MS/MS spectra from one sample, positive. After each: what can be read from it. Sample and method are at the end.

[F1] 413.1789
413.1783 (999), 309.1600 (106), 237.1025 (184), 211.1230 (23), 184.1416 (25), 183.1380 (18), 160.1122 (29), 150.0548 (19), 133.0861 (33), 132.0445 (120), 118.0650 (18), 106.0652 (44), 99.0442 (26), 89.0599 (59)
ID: Ion formula C18H30NaO9+; adduct and structure open. Another ion of the same compound would help confirm this. It comes off at 6.8 min.

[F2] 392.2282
374.1909 (158), 329.1590 (165, C16H25O7+), 201.1123 (999, C10H17O4+), 183.1017 (108, C10H15O3+), 174.0843 (175), 173.0812 (242, C8H13O4+), 149.0238 (171, C8H5O3+), 147.0653 (372, C6H11O4+), 133.0859 (189), 129.0547 (544, C6H9O3+), 111.0442 (513, C6H7O2+), 101.0598 (236, C5H9O2+), 89.0599 (288, C4H9O2+), 87.0442 (112, C4H7O2+)
ID: Tentatively 6-[6-(5-carboxypentanoyloxy)hexoxy]-6-oxohexanoic acid, O=C(O)CCCCC(=O)OCCCCCCOC(=O)CCCCC(=O)O or a related isomer (C18H30O8, [M+NH4]+). Likely class: Carboxylic acids and derivatives. It comes off at 6.8 min.
Ranked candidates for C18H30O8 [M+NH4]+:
6-[6-(5-carboxypentanoyloxy)hexoxy]-6-oxohexanoic acid, O=C(O)CCCCC(=O)OCCCCCCOC(=O)CCCCC(=O)O: 0.11
CCOC(=O)CCCCC(=O)OCCCCOC(=O)CCCCC(=O)O (in silico): 0.05
none of these: 0.84

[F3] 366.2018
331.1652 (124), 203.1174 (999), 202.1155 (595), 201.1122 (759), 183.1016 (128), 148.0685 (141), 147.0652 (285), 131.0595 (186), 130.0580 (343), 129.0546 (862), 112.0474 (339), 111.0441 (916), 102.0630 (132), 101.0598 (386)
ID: Likely magnesium adduct ion: MgC16H35O5Cl+. It comes off at 6.6 min.

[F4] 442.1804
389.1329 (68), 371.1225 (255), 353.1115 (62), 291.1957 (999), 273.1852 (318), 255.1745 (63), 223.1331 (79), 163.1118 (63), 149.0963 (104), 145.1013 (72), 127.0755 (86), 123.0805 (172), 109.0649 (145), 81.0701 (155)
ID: Fragments with one fitting formula: 163.1118 C11H15O+, 149.0963 C10H13O+, 145.1013 C11H13+, 127.0755 C7H11O2+, 123.0805 C8H11O+, 109.0649 C7H9O+, 81.0701 C6H9+. Candidate ion formulas, none certain: C23H28N3O4S+ (100% of fragment height). It comes off at 6.9 min.

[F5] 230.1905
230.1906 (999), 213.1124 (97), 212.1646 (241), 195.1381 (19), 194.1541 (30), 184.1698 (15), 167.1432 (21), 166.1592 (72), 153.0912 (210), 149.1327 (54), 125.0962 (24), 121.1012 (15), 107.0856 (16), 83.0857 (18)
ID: Fragments with one fitting formula: 149.1327 C11H17+, 121.1012 C9H13+, 107.0856 C8H11+, 83.0857 C6H11+. It comes off at 6.7 min.

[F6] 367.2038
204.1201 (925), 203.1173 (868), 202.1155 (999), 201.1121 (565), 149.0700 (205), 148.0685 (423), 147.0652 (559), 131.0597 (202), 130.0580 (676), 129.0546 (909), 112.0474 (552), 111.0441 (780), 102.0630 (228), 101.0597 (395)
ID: Fragments with one fitting formula: 147.0652 C6H11O4+, 129.0546 C6H9O3+, 111.0441 C6H7O2+, 101.0597 C5H9O2+. It comes off at 6.6 min.

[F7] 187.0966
187.0968 (659, precursor), 155.0704 (999, C8H11O3+), 129.0547 (136, C6H9O3+), 127.0754 (74, C7H11O2+), 115.0755 (78, C6H11O2+), 115.0391 (33), 111.0442 (306, C6H7O2+), 103.0391 (54, C4H7O3+), 101.0598 (81, C5H9O2+), 99.0805 (82, C6H11O+), 89.0235 (60, C3H5O3+), 83.0493 (142, C5H7O+)
ID: C9H15O4+; most likely C9H14O4 as [M+H]+. No structure assigned. It comes off at 7.0 min.

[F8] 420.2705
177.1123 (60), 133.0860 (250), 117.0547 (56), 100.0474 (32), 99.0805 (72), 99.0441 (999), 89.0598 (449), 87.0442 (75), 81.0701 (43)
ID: Fragments with one fitting formula: 117.0547 C5H9O3+, 99.0805 C6H11O+, 99.0441 C5H7O2+, 89.0598 C4H9O2+, 87.0442 C4H7O2+. Candidate ion formulas, none certain: C19H38N3O7+ (94% of fragment height). It comes off at 7.1 min.

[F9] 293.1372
221.0810 (135), 193.0861 (40, C11H13O3+), 183.1018 (297, C10H15O3+), 175.0756 (108, C11H11O2+), 151.0960 (33), 149.0963 (51, C10H13O+), 147.0806 (57, C10H11O+), 129.0547 (406, C6H9O3+), 111.0441 (999, C6H7O2+), 101.0598 (33), 89.0598 (51, C4H9O2+), 83.0493 (100, C5H7O+)
ID: Ion formula probably C14H22NaO5+. Another ion of the same compound would help confirm this. It comes off at 6.7 min.

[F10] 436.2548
218.1107 (196), 201.1122 (999, C10H17O4+), 183.1017 (518, C10H15O3+), 174.0844 (187), 173.0811 (387, C8H13O4+), 165.0913 (480, C10H13O2+), 155.0706 (190, C8H11O3+), 147.0653 (907, C6H11O4+), 137.0962 (230, C9H13O+), 129.0547 (798, C6H9O3+), 123.0805 (248, C8H11O+), 111.0442 (544, C6H7O2+), 101.0598 (253, C5H9O2+), 89.0598 (199, C4H9O2+)
ID: [M+NH4]+ of C20H34O9; probably (AA-BD)2 linear, O=C(O)CCCCC(=O)OCCCCOC(=O)CCCCC(=O)OCCCCO or a near isomer. It comes off at 6.6 min.

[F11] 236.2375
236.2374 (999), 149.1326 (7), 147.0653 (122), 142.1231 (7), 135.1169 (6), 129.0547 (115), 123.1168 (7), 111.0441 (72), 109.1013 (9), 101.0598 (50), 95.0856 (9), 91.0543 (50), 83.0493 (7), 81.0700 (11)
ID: Ion formula probably C16H30N+. The call may need more than this one scan. It comes off at 6.9 min.

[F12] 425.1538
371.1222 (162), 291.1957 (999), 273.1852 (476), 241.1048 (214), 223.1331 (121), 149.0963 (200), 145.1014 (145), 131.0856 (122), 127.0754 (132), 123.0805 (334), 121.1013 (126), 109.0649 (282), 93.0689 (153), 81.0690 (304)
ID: Neutral losses: 3 H2O to 371.1222. Fragments with one fitting formula: 149.0963 C10H13O+, 145.1014 C11H13+, 131.0856 C10H11+, 127.0754 C7H11O2+, 123.0805 C8H11O+, 121.1013 C9H13+, 109.0649 C7H9O+. It comes off at 6.9 min.

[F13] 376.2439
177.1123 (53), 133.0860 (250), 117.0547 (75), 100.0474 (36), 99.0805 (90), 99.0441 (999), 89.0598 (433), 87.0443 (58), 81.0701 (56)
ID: Fragments with one fitting formula: 117.0547 C5H9O3+, 99.0805 C6H11O+, 99.0441 C5H7O2+, 89.0598 C4H9O2+, 87.0443 C4H7O2+, 81.0701 C6H9+. Candidate ion formulas, none certain: C17H34N3O6+ (91% of fragment height). It comes off at 7.0 min.

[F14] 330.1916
295.1553 (228), 221.1538 (470, C14H21O2+), 202.1158 (807), 201.1124 (476, C10H17O4+), 184.1054 (248), 148.0687 (289), 147.0653 (460, C6H11O4+), 130.0581 (586), 129.0547 (977, C6H9O3+), 112.0475 (601), 111.0442 (999, C6H7O2+), 102.0630 (298), 101.0599 (821, C5H9O2+), 83.0494 (196, C5H7O+)
ID: Ion formula probably C16H28NO6+. It comes off at 6.6 min.

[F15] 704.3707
347.1705 (108, C16H27O8+), 201.1122 (833, C10H17O4+), 183.1017 (138, C10H15O3+), 173.0810 (566, C8H13O4+), 155.0704 (134, C8H11O3+), 147.0653 (285, C6H11O4+), 133.0860 (125), 129.0547 (366, C6H9O3+), 111.0442 (365, C6H7O2+), 103.0754 (207, C5H11O2+), 103.0391 (999, C4H7O3+), 101.0598 (159, C5H9O2+), 89.0598 (170, C4H9O2+), 87.0442 (150, C4H7O2+)
ID: Ion formula probably C30H58NO17+. It comes off at 6.5 min.

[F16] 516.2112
419.2279 (58, C20H35O9+), 401.2173 (220), 347.1705 (107, C16H27O8+), 329.1597 (319, C16H25O7+), 201.1122 (999, C10H17O4+), 183.1017 (138, C10H15O3+), 147.0653 (379, C6H11O4+), 133.0860 (78), 129.0547 (554, C6H9O3+), 111.0441 (423, C6H7O2+), 101.0598 (179, C5H9O2+), 89.0598 (98, C4H9O2+), 87.0442 (58, C4H7O2+), 83.0493 (39)
ID: C20H38NO12S+; most likely C20H34O12S as [M+NH4]+. No structure assigned. It comes off at 7.0 min.

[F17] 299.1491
299.1469 (276, precursor), 282.2067 (417), 263.1642 (115), 241.1434 (118, C13H21O4+), 225.1123 (205, C12H17O4+), 217.1590 (108), 212.1646 (102), 195.1381 (249, C12H19O2+), 179.1068 (295, C11H15O2+), 171.1018 (315, C9H15O3+), 139.0755 (243, C8H11O2+), 99.0442 (999, C5H7O2+), 88.0758 (288), 86.0602 (136)
ID: Ion formula probably C15H23O6+. It comes off at 6.5 min.

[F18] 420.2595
403.2330 (139, C20H35O8+), 209.1174 (177, C12H17O3+ (*CCOCCOCCOc1ccccc1)), 177.1122 (90, C8H17O4+ (*CCOCCOCCOCCO)), 167.1068 (109, C10H15O2+ (*CCOCCOc1ccccc1)), 167.0704 (155, C9H11O3+), 165.0911 (435, C10H13O2+ (*CCOCCOc1ccccc1)), 147.0653 (97, C6H11O4+), 139.0754 (89, C8H11O2+ (*OCCOc1ccccc1)), 133.0860 (375), 129.0547 (82, C6H9O3+), 121.0649 (999, C8H9O+ (*CCOc1ccccc1)), 93.0700 (185, C7H9+), 89.0598 (602, C4H9O2+ (*CCOCCO)), 85.0649 (68, C5H9O+)
ID: [M+NH4]+ of C20H34O8, probably OCCOCCOCCOCCOCCOCCOCCOc1ccccc1. It comes off at 6.8 min.
Ranked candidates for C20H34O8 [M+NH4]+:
OCCOCCOCCOCCOCCOCCOCCOc1ccccc1: 0.76
none of these: 0.24

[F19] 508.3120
491.2854 (72, C24H43O10+), 209.1174 (140, C12H17O3+ (*CCOCCOCCOc1ccccc1)), 177.1123 (92, C8H17O4+ (*CCOCCOCCOCCO)), 165.0912 (425, C10H13O2+ (*CCOCCOc1ccccc1)), 147.0805 (74, C10H11O+), 133.0860 (413), 121.0649 (999, C8H9O+ (*CCOc1ccccc1)), 95.0492 (44, C6H7O+ (*Oc1ccccc1)), 93.0700 (168, C7H9+), 91.0543 (49, C7H7+), 89.0598 (636, C4H9O2+ (*CCOCCO)), 87.0442 (93, C4H7O2+)
ID: [M+NH4]+ of C24H42O10, probably OCCOCCOCCOCCOCCOCCOCCOCCOCCOc1ccccc1. Likely class: Phenol ethers. It comes off at 7.0 min.
Ranked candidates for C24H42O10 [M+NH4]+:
OCCOCCOCCOCCOCCOCCOCCOCCOCCOc1ccccc1: 0.76
none of these: 0.24

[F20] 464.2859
447.2589 (109, C22H39O9+), 209.1174 (166, C12H17O3+), 177.1122 (102, C8H17O4+), 165.0911 (496, C10H13O2+), 147.0805 (77, C10H11O+), 133.0860 (442), 121.0648 (999, C8H9O+), 99.0441 (36), 95.0492 (41, C6H7O+), 93.0699 (173, C7H9+), 91.0543 (47, C7H7+), 89.0598 (662, C4H9O2+), 87.0442 (87, C4H7O2+)
ID: Tentatively OCCOCCOCCOCCOCCOCCOCCOCCOc1ccccc1 (C22H38O9, [M+NH4]+). Likely class: Phenol ethers. It comes off at 7.0 min.
Ranked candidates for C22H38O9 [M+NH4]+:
OCCOCCOCCOCCOCCOCCOCCOCCOc1ccccc1: 0.68
none of these: 0.32

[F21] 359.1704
359.1712 (301, precursor), 187.0966 (494, C9H15O4+), 155.0704 (999, C8H11O3+), 129.0547 (65, C6H9O3+), 127.0753 (54, C7H11O2+), 115.0753 (40), 111.0442 (191, C6H7O2+), 99.0806 (30), 83.0857 (40), 83.0493 (98, C5H7O+)
ID: Ion formula probably C17H27O8+. It comes off at 7.1 min.

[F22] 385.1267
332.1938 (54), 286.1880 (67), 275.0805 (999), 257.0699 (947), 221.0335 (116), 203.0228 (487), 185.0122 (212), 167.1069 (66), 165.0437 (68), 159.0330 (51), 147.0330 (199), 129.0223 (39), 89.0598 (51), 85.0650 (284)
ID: Fragments with one fitting formula: 167.1069 C10H15O2+, 89.0598 C4H9O2+, 85.0650 C5H9O+. It comes off at 6.7 min.

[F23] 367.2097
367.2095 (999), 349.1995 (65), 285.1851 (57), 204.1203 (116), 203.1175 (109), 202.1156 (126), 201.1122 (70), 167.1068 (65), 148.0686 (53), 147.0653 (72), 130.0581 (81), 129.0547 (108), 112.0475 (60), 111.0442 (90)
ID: Ion formula probably C18H32NaO6+. This scan alone may not settle the call. It comes off at 6.7 min.

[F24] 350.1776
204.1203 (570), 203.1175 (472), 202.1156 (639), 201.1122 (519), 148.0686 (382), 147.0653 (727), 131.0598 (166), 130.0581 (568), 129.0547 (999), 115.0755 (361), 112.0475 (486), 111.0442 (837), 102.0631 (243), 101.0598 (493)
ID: Likely magnesium adduct ion: MgC12H28N3O7+. It comes off at 6.7 min.

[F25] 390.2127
291.1954 (165), 241.1435 (226, C13H21O4+), 179.1067 (223, C11H15O2+), 172.0757 (190, C11H10NO+), 165.0911 (438, C10H13O2+), 147.0652 (145, C6H11O4+), 135.0805 (416, C9H11O+), 133.0860 (166), 131.0703 (321, C6H11O3+), 121.0648 (949, C8H9O+), 103.0390 (999, C4H7O3+), 93.0700 (179, C7H9+), 89.0598 (244, C4H9O2+), 87.0442 (515, C4H7O2+)
ID: Tentatively O=C(O)COCCOCCOCCOCCOCCOc1ccccc1 (C18H28O8, [M+NH4]+). It comes off at 6.8 min.
Ranked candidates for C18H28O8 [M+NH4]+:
O=C(O)COCCOCCOCCOCCOCCOc1ccccc1: 0.53
none of these: 0.47

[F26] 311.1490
221.0810 (59, C12H13O4+), 201.1122 (326, C10H17O4+), 183.1017 (205, C10H15O3+), 175.0754 (64, C11H11O2+), 147.0803 (32), 147.0653 (166, C6H11O4+), 129.0547 (501, C6H9O3+), 111.0441 (999, C6H7O2+), 101.0598 (249, C5H9O2+), 83.0493 (95, C5H7O+)
ID: C16H23O6+; most likely C16H22O6 as [M+H]+. No structure assigned. This scan alone may not settle the call. It comes off at 6.7 min.

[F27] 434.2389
223.0966 (111, C12H15O4+), 209.1173 (155, C12H17O3+), 175.0966 (122, C8H15O4+), 165.0910 (419, C10H13O2+), 147.0652 (115, C6H11O4+), 135.0804 (204, C9H11O+), 133.0859 (146), 131.0703 (356, C6H11O3+), 121.0648 (917, C8H9O+), 103.0390 (999, C4H7O3+), 99.0441 (121, C5H7O2+), 93.0699 (150, C7H9+), 89.0597 (219, C4H9O2+), 87.0441 (531, C4H7O2+)
ID: Tentatively O=C(O)COCCOCCOCCOCCOCCOCCOc1ccccc1 (C20H32O9, [M+NH4]+). It comes off at 7.0 min.
Ranked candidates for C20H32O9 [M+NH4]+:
O=C(O)COCCOCCOCCOCCOCCOCCOc1ccccc1: 0.53
none of these: 0.47

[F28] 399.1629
399.1627 (999, precursor), 239.0891 (89, C10H16NaO5+), 236.0919 (212), 217.1073 (37, C10H17O5+), 213.0734 (197, C8H14NaO5+), 187.0966 (75, C9H15O4+), 183.0629 (81, C7H12NaO4+), 182.0449 (63), 155.0704 (56, C8H11O3+), 133.0860 (52), 111.0441 (28, C6H7O2+), 100.0474 (30), 99.0441 (177, C5H7O2+), 89.0598 (87, C4H9O2+)
ID: C17H28NaO9+; most likely C17H28O9 as [M+Na]+. No structure assigned. It comes off at 7.1 min.

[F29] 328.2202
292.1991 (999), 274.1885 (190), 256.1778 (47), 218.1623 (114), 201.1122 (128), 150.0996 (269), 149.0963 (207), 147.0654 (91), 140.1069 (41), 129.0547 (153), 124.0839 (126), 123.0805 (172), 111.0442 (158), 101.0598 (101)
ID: Ion formula C18H31O5+; adduct and structure open. The selected precursor is its M+1 isotope peak. It comes off at 6.6 min.

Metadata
Source given for the study: environmental samples
Mass spectrometer: Q Exactive
Study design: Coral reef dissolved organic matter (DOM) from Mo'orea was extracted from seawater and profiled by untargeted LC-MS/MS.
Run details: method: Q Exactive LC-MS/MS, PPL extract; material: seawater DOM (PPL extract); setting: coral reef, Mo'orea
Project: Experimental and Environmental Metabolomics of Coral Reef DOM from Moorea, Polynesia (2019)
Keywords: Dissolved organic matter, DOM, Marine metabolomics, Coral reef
